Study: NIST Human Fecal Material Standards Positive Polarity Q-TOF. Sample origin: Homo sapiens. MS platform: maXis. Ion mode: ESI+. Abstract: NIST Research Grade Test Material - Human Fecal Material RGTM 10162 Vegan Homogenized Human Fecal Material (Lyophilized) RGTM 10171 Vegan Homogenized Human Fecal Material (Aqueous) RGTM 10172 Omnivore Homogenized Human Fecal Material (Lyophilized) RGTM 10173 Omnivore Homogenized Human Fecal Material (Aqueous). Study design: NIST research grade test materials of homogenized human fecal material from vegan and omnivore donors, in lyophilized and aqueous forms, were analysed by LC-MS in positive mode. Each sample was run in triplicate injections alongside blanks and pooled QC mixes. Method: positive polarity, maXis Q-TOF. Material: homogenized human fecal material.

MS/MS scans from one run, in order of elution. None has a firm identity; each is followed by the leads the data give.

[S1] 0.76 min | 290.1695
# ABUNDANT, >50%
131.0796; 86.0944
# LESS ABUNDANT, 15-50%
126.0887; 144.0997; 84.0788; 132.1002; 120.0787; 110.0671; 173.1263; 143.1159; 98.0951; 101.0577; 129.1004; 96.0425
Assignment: Likely formula C12H23N3O5 ([M+H]+, ion C12H24N3O5+). (p = 0.88).
Peaks:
  173.1263 = C8H17N2O2+
  144.0997 = C7H14NO2+
  143.1159 = C7H15N2O+
  132.1002 = C6H14NO2+
  131.0796 = C5H11N2O2+
  129.1004 = C6H13N2O+
  101.0577 = C5H9O2+
  98.0951 = C6H12N+
  96.0425 = C5H6NO+
  86.0944 = C5H12N+
  84.0788 = C5H10N+

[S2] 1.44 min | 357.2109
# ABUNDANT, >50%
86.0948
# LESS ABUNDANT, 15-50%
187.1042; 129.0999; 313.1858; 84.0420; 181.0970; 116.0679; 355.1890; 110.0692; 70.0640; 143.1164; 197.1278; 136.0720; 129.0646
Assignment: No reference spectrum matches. Formula: undetermined. Fragments with one fitting formula: 86.0948 C5H12N+, 70.0640 C4H8N+. Commonly read as 86.0948 (leucine or isoleucine immonium), 70.0640 (proline immonium), though other structures fit.

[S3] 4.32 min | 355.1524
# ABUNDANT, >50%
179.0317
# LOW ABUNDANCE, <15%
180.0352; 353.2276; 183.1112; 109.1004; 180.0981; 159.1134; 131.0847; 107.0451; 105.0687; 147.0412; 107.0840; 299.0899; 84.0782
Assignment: Likely formula C21H22O5 ([M+H]+, ion C21H23O5+). (p = 0.90).
Structure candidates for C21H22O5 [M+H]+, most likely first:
  0.10 isoxanthohumol, COc1cc(O)c(CC=C(C)C)c2c1C(=O)CC(c1ccc(O)cc1)O2
  0.03 6-Methyl-8-prenylnaringenin, CC(C)=CCc1c(O)c(C)c(O)c2c1OC(c1ccc(O)cc1)CC2=O
  0.87 none of these
Peaks:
  179.0317 = C9H7O4+
  109.1004 = C8H13+
